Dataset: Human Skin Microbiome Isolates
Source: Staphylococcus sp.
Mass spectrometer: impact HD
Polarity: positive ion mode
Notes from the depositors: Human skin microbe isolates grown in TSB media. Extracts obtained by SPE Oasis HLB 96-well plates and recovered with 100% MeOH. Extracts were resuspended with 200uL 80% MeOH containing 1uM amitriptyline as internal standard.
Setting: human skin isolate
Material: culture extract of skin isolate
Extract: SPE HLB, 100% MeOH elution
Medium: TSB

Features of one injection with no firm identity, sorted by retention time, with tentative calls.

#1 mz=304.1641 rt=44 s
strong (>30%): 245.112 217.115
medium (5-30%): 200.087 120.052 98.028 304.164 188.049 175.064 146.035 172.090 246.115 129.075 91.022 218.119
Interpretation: Probably not a sample metabolite as such: magnesium adduct ion, MgC14H29O3Cl+. Estimated probability 0.91.

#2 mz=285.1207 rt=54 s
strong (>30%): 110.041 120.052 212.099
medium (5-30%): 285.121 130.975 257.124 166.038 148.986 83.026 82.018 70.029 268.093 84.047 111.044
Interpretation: Mass differences fit CO to 257.124. Small ions: 70.029 C3H4NO+. No confident formula. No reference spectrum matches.

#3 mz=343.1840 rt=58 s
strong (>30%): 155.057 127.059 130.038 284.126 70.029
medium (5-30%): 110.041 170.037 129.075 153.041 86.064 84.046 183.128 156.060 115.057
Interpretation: Small ions: 70.029 C3H4NO+. No confident formula. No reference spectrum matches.

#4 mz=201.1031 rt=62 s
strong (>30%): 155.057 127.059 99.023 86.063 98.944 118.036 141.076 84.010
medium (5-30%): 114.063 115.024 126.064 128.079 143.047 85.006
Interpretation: No confident formula. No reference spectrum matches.

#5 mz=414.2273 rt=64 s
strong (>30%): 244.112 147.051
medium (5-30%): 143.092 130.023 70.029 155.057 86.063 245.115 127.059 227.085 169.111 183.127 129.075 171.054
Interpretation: Probably not a sample metabolite as such: magnesium adduct ion, MgC18H36N3O4S+. Estimated probability 0.63.

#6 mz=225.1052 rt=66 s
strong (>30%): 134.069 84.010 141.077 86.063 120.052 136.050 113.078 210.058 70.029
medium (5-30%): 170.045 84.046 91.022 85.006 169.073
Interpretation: Small ions: 141.077 C5H9N4O+. No confident formula. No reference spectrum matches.

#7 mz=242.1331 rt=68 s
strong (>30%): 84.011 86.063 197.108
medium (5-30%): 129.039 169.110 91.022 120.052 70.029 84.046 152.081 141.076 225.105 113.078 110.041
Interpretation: Small ions: 152.081 C7H10N3O+, 70.029 C3H4NO+. No confident formula. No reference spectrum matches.

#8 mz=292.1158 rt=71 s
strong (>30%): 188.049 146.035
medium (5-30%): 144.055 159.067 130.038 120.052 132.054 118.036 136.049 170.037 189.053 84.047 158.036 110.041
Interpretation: Small ions: 159.067 C8H7N4+. No confident formula. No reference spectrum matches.

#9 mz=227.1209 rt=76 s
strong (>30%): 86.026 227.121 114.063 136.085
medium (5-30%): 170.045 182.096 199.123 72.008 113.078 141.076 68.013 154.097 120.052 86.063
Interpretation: Small ions: 68.013 C3H2NO+. No confident formula. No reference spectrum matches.

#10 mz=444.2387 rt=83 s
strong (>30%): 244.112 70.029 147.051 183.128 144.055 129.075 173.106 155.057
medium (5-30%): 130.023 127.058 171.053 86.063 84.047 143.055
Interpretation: Small ions: 70.029 C3H4NO+. No confident formula. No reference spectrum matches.

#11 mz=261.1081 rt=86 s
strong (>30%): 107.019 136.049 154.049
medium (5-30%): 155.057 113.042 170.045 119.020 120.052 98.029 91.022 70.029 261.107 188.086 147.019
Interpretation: Mass differences fit C3H9NO2 to 170.045. Small ions: 170.045 C7H8NO4+, 70.029 C3H4NO+. No confident formula. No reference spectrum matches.

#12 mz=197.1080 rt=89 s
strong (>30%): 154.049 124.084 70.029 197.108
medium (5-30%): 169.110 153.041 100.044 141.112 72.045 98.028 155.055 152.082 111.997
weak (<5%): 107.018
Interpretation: No confident formula. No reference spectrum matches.

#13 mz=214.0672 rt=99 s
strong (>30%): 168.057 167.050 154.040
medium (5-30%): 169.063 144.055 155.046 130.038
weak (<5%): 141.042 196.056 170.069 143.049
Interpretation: Probably not a sample metabolite as such: calcium adduct ion, CaC12H14O+. Estimated probability 0.53.

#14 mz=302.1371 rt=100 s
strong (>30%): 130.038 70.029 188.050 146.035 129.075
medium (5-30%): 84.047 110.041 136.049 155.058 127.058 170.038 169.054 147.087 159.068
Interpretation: Small ions: 70.029 C3H4NO+. No confident formula. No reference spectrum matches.

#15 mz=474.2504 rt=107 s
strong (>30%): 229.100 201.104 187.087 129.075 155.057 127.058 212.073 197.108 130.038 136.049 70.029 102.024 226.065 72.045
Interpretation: Small ions: 70.029 C3H4NO+. No confident formula. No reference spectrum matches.

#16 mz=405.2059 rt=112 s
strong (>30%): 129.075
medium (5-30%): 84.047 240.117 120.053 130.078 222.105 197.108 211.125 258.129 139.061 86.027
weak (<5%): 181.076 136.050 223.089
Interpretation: Probably not a sample metabolite as such: magnesium adduct ion, MgC14H34N2O8Na+. Estimated probability 0.58.

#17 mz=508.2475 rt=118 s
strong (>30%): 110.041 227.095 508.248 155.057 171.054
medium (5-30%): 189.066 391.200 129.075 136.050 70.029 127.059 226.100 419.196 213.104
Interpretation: Small ions: 70.029 C3H4NO+. No confident formula. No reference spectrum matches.

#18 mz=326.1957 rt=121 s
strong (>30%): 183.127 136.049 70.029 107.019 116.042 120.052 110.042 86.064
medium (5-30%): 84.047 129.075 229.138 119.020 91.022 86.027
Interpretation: Small ions: 70.029 C3H4NO+. No confident formula. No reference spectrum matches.

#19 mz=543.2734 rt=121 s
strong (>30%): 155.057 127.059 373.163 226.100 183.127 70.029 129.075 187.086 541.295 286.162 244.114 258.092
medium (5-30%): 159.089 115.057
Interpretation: Small ions: 70.029 C3H4NO+. No confident formula. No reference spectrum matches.

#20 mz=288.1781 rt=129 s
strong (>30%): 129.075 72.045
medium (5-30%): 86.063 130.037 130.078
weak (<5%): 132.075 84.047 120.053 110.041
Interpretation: Probably not a sample metabolite as such: magnesium adduct ion, MgC13H28O5+. Estimated probability 0.64.

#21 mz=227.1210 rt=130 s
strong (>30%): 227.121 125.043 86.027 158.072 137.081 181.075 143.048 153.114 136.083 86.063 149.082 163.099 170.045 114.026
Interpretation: Small ions: 153.114 C7H13N4+. No confident formula. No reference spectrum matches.

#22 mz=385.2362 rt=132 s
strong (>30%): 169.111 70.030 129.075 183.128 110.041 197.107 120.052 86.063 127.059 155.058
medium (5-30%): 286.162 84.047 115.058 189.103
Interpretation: No confident formula. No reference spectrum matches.

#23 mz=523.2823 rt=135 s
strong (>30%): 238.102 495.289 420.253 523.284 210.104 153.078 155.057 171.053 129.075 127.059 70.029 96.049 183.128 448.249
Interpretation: Mass differences fit C2H5NO2 to 448.249. Small ions: 70.029 C3H4NO+. No confident formula. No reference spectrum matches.

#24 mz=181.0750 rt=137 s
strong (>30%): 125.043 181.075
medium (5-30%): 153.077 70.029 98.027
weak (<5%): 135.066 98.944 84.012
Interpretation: No confident formula. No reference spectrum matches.

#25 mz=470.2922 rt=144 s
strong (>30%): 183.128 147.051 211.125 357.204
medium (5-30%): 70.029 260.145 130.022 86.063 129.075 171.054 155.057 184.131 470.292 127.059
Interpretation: Small ions: 70.029 C3H4NO+. No confident formula. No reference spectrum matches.

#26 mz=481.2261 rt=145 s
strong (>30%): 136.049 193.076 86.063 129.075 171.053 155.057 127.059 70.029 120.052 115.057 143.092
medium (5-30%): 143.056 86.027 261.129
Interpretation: Small ions: 70.029 C3H4NO+. No confident formula. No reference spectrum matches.

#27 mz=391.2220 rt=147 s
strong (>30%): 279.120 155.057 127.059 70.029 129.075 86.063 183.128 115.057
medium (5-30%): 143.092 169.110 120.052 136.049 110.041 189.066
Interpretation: Small ions: 143.092 C5H11N4O+, 70.029 C3H4NO+. No confident formula. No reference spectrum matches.

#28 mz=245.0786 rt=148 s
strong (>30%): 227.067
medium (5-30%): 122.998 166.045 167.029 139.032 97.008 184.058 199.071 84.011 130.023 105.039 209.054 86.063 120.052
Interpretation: Mass differences fit H2O to 227.067. No confident formula. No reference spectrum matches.

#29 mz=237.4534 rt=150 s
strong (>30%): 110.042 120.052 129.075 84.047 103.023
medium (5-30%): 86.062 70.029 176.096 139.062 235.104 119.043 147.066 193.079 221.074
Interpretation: No confident formula. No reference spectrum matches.
